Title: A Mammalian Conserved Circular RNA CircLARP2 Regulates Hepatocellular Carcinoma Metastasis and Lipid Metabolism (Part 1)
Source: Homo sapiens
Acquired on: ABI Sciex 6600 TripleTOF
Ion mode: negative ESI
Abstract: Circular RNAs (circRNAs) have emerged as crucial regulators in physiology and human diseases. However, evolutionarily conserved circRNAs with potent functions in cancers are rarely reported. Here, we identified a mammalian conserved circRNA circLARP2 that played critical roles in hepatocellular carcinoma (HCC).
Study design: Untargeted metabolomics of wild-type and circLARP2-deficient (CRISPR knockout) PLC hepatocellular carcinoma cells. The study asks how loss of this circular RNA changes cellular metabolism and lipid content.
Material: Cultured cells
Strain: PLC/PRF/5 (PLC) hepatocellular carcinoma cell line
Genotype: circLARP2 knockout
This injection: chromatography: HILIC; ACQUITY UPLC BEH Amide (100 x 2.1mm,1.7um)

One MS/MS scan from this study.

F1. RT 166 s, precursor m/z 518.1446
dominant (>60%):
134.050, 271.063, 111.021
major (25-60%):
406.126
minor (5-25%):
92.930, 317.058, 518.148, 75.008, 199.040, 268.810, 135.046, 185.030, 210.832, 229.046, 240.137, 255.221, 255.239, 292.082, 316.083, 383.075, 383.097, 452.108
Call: By mass alone: 75.008 C2H3O3-. Ranked ion formulas (unconfirmed): C21H29NO12P- (score 0.19, explains 82%). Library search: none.
